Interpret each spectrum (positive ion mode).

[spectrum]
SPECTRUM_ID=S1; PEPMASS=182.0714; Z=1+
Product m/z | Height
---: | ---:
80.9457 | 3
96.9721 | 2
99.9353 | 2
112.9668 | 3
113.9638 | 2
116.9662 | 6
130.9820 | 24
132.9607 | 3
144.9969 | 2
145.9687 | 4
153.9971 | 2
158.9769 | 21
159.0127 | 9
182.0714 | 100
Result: Likely inorganic or metal-containing ion. Confidence 0.80. RT 8.9 min.

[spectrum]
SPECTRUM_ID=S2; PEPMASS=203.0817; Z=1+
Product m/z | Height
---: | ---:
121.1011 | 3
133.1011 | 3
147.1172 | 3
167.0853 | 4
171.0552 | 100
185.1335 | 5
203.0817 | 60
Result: Ion formula probably C11H11N2O2+. This spectrum alone may not be enough to confirm it. Confidence 0.83. RT 9.0 min.
Peaks: 171.0552: C10H7N2O+ loss of CH4O | 203.0817: precursor

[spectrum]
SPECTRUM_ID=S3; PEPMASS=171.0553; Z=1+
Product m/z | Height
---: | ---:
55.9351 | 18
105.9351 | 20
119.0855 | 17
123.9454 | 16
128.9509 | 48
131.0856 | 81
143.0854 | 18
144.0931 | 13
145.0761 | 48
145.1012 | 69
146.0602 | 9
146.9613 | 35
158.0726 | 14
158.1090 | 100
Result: Ion formula probably C10H7N2O+. May be an in-source fragment. Much of the strong signal is not assigned to this ion. RT 9.2 min.

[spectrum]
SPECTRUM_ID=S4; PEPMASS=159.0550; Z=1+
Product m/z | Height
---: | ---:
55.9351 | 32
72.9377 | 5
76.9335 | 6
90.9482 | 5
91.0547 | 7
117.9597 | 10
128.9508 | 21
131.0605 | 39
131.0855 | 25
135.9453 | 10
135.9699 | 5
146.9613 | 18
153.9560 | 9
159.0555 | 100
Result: Likely inorganic or metal-containing ion. This scan alone may not settle the call. Confidence 0.78. RT 9.4 min.

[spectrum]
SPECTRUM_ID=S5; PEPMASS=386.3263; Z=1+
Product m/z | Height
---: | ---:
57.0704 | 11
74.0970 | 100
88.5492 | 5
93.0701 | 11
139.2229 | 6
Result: Composition C22H44NO4+; not identified further. Confidence 0.97. RT 9.5 min.
Peaks: 57.0704: C4H9+ | 74.0970: C4H12N+ | 93.0701: C7H9+

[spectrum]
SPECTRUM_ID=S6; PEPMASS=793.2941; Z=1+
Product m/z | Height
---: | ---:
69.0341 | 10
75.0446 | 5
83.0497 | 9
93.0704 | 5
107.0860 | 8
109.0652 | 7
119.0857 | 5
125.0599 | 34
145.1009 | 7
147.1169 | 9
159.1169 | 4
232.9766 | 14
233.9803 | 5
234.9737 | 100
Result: Small ions: 147.1169 C11H15+, 125.0599 C7H9O2+, 119.0857 C9H11+, 109.0652 C7H9O+, 107.0860 C8H11+, 93.0704 C7H9+, 83.0497 C5H7O+. RT 9.8 min.

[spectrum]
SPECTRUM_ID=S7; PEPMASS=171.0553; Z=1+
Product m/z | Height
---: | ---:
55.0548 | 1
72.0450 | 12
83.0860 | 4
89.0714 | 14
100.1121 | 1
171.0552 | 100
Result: Small ions: 89.0714 C3H9N2O+. RT 10.2 min.

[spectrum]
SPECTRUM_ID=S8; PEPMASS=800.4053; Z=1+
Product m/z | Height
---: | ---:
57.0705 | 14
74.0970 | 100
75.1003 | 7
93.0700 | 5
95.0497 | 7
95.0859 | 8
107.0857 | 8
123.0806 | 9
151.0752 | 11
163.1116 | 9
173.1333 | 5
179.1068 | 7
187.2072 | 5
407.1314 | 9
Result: Small ions: 163.1116 C11H15O+, 123.0806 C8H11O+, 107.0857 C8H11+, 95.0859 C7H11+, 93.0700 C7H9+. RT 11.3 min.

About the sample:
MS platform: Q Exactive HF
Preparation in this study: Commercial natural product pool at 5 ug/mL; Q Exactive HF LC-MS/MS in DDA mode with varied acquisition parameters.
Dose: 5 ug/mL
Material: commercial natural products pool
Method: DDA, isotope exclusion off
Project: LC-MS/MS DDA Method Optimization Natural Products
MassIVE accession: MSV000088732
